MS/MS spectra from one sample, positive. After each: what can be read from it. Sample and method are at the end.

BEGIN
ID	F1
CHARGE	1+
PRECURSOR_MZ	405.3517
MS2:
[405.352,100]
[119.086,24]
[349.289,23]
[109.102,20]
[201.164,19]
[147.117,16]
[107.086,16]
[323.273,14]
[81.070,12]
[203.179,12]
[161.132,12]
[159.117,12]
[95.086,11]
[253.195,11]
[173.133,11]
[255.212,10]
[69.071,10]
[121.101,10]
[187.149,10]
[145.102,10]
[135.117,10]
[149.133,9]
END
Best ion formula, uncertain: C30H45+. (p = 0.86). Retention 318 s.
Assigned peaks: 405.352 precursor | 349.289 C26H37+ (C4H8 lost) | 323.273 C24H35+ (C6H10 lost) | 255.212 C19H27+ | 253.195 C19H25+ | 203.179 C15H23+ | 201.164 C15H21+ | 187.149 C14H19+ | 173.133 C13H17+ | 161.132 C12H17+ | 159.117 C12H15+ | 149.133 C11H17+ | 147.117 C11H15+ | 145.102 C11H13+ | 135.117 C10H15+ | 121.101 C9H13+ | 119.086 C9H11+ | 109.102 C8H13+ | 107.086 C8H11+ | 95.086 C7H11+ | 81.070 C6H9+ | 69.071 C5H9+

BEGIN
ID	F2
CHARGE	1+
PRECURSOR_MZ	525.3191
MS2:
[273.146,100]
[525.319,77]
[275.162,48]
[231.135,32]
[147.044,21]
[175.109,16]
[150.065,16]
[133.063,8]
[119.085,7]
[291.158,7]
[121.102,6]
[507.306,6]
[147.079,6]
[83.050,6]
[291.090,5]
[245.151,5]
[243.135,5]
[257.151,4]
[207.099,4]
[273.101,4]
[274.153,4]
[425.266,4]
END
Best ion formula, uncertain: C30H46NaO6+. Class: Prenol lipids. (p = 0.80). Retention 320 s.
Assigned peaks: 525.319 precursor | 291.158 C15H24NaO4+ | 275.162 C15H24NaO3+ | 273.146 C15H22NaO3+ | 257.151 C15H22NaO2+ | 245.151 C14H22NaO2+ | 231.135 C13H20NaO2+ | 207.099 C10H16NaO3+ | 175.109 C10H16NaO+ | 147.079 C8H12NaO+ | 147.044 C9H7O2+ | 133.063 C7H10NaO+ | 121.102 C9H13+ | 119.085 C9H11+ | 83.050 C5H7O+

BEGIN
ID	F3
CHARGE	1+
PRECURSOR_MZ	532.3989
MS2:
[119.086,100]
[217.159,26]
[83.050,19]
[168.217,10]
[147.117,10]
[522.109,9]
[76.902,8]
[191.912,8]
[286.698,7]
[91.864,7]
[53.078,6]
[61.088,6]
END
Composition C32H54NO5+; not identified further. A better scan would help confirm this. (p = 0.90). Retention 321 s.
Assigned peaks: 217.159 C15H21O+ | 147.117 C11H15+ | 119.086 C9H11+ | 83.050 C5H7O+

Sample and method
Study organism: Homo sapiens
Mass spectrometer: Q Exactive
Study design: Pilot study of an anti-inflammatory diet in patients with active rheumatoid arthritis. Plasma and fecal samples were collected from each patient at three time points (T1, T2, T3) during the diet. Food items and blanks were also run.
Sample metadata: extract: methanol-water (1:1); method: C18 reverse phase, ESI positive, Q Exactive
Project: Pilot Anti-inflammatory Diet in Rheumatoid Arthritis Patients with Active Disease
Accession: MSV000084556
